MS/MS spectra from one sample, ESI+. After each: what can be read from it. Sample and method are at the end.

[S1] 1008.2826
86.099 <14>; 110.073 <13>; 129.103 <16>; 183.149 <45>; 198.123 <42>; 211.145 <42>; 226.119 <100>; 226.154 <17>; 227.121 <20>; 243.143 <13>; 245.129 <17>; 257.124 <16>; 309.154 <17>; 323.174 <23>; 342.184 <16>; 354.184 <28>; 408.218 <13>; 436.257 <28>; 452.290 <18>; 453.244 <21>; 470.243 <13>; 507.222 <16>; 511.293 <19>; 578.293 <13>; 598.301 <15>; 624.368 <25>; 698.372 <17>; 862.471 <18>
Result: By mass alone: 129.103 C6H13N2O+. Formula: undetermined. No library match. RT = 4.9 min

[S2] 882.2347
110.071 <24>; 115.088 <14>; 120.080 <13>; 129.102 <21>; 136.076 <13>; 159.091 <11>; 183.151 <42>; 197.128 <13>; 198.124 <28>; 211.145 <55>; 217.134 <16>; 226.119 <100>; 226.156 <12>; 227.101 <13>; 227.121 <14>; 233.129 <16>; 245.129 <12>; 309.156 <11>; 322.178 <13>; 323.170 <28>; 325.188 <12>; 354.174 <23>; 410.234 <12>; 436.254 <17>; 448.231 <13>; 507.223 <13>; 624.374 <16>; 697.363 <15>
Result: By mass alone: 159.091 C10H11N2+, 136.076 C8H10NO+, 120.080 C8H10N+, 110.071 C5H8N3+. Possible markers: 110.071 (histidine immonium). Formula: undetermined. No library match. RT = 5.0 min

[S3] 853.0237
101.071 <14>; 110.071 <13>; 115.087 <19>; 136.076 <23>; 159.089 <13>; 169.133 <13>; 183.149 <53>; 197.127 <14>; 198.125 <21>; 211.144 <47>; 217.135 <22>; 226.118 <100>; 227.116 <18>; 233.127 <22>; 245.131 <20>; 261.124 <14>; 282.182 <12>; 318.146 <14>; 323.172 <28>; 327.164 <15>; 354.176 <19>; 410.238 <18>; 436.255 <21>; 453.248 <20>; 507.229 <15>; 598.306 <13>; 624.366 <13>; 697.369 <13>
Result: By mass alone: 115.087 C5H11N2O+, 110.071 C5H8N3+, 101.071 C4H9N2O+. Formula: undetermined. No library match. RT = 5.0 min

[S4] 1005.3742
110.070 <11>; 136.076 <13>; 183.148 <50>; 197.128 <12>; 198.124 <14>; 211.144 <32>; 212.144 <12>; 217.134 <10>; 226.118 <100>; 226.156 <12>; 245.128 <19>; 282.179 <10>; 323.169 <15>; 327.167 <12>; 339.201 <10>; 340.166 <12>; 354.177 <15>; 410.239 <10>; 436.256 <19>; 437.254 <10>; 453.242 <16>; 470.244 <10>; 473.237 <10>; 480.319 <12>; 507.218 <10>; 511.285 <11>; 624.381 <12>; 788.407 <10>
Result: By mass alone: 136.076 C8H10NO+, 110.070 C5H8N3+. Formula: undetermined. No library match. RT = 5.1 min

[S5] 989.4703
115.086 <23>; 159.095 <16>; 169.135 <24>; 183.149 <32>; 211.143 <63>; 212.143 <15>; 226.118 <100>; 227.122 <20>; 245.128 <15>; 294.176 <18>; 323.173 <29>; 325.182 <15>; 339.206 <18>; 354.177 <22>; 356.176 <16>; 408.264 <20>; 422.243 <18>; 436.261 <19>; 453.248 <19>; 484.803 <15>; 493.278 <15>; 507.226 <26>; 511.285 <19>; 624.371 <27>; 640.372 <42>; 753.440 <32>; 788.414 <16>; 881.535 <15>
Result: By mass alone: 115.086 C5H11N2O+. Formula: undetermined. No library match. RT = 5.4 min

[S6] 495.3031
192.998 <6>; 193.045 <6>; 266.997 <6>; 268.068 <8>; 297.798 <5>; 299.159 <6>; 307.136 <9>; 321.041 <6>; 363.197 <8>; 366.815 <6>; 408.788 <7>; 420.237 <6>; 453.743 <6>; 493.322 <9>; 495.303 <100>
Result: Ion formula probably C33H39N2O2+. This scan alone may not settle the call. RT = 9.3 min

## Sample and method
Organism or sample type: Homo sapiens
MS platform: maXis
Study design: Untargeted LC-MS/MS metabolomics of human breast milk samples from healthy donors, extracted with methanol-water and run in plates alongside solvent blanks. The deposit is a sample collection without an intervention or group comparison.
Clinical group: healthy
Method: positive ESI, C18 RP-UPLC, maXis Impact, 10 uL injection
Material: breast milk
Extract: methanol-water (4:1)
